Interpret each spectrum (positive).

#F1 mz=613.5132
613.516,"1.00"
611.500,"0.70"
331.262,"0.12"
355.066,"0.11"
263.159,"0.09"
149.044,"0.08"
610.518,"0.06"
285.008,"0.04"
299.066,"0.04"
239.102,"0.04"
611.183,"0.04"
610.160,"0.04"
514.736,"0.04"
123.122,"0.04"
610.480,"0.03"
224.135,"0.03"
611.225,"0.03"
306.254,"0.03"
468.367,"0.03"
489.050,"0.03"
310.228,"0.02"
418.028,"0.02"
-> Best ion formula, uncertain: C40H69O4+. This scan alone may not settle the call. RT = 14.2 min

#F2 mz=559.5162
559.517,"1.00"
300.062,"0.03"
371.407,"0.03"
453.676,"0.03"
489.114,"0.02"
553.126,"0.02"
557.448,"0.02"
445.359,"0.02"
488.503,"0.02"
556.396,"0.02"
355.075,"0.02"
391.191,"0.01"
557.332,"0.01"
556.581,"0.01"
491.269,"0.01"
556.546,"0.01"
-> Best ion formula, uncertain: C34H68N2NaO2+. Another ion of the same compound would help confirm this. RT = 14.3 min

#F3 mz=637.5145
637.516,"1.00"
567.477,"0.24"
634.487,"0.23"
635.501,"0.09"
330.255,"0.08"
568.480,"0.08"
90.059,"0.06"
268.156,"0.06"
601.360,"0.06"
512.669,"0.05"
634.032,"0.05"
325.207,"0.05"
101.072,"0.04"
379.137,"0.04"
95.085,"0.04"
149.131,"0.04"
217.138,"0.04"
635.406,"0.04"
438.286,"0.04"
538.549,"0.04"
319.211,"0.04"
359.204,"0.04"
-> Best ion formula, uncertain: C40H70NaO4+. Another ion of the same compound would help confirm this. RT = 14.3 min

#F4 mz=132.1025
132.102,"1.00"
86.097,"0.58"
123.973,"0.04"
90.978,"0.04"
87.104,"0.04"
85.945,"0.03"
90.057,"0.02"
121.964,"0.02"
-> [M+H]+ of C6H13NO2; a weak lead is Leucine, CC(C)CC(N)C(=O)O or something close to it. RT = 14.5 min.
Fragment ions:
  86.097 C5H12N+ loss of CH2O2
  132.102 precursor
Possible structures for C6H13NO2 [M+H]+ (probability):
  Leucine, CC(C)CC(N)C(=O)O, p=0.62
  Isoleucine, CCC(C)C(N)C(=O)O, p=0.06
  not listed, p=0.32

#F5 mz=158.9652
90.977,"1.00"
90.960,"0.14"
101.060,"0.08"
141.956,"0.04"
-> Likely salt cluster ion: C2H2O4Na3+. This scan alone may not settle the call. RT = 14.6 min

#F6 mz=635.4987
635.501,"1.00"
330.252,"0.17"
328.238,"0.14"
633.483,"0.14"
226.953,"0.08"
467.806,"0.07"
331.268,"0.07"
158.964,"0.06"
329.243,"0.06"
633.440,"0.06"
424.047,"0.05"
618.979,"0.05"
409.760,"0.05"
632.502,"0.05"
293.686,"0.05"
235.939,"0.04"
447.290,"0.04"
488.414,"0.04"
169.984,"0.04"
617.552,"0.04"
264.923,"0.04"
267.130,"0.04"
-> Best ion formula, uncertain: C40H68NaO4+. Another ion of the same compound would help confirm this. RT = 14.6 min

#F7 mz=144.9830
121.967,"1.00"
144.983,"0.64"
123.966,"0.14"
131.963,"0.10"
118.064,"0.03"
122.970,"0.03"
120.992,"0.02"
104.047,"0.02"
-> Reads as inorganic or metal-containing ion. RT = 14.6 min

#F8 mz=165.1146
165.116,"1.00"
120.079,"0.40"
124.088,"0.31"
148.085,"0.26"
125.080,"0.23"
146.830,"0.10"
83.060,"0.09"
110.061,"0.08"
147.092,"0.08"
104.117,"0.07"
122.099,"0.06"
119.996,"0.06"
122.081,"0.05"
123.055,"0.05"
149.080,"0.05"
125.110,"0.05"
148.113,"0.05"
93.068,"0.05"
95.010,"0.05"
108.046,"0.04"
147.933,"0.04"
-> By mass alone: 104.117 C4H14N3+. RT = 14.6 min

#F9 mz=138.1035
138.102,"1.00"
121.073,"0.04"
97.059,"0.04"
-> The ion is C7H12N3+. This scan alone may not settle the call. RT = 14.7 min

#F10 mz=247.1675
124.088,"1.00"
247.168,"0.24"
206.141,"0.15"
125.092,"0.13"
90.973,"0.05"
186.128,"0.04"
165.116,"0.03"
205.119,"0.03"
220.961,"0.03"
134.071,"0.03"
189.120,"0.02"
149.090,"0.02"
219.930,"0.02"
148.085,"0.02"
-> The ion is C12H19N6+. This scan alone may not settle the call. RT = 14.7 min.
Fragment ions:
  124.088 C6H10N3+
  206.141 C10H16N5+ loss of C2H3N
  247.168 precursor

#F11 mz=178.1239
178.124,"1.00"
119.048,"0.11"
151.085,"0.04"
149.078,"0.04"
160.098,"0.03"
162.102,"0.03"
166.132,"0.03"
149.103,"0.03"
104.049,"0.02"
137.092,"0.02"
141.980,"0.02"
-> The ion is C11H16NO+. This scan alone may not settle the call. RT = 14.7 min

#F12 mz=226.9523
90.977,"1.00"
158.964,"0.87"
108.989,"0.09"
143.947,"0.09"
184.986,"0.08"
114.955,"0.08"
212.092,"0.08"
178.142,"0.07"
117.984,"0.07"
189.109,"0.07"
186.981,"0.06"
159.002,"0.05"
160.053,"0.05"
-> Reads as inorganic or metal-containing ion. RT = 14.7 min

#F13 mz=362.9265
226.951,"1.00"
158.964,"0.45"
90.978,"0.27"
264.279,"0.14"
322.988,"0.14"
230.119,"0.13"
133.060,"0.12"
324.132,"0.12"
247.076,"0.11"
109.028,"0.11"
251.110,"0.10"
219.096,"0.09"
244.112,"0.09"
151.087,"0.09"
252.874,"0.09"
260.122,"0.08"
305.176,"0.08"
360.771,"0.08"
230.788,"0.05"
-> Reads as inorganic or metal-containing ion. This scan alone may not settle the call. RT = 14.7 min

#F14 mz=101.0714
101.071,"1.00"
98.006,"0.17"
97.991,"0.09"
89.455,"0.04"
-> Best ion formula, uncertain: C4H9N2O+. RT = 14.7 min

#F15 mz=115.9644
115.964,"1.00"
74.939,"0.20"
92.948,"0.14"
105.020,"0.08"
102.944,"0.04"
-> Reads as inorganic or metal-containing ion. RT = 14.8 min

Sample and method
Organism: Mus musculus
Instrument: maXis
Preparation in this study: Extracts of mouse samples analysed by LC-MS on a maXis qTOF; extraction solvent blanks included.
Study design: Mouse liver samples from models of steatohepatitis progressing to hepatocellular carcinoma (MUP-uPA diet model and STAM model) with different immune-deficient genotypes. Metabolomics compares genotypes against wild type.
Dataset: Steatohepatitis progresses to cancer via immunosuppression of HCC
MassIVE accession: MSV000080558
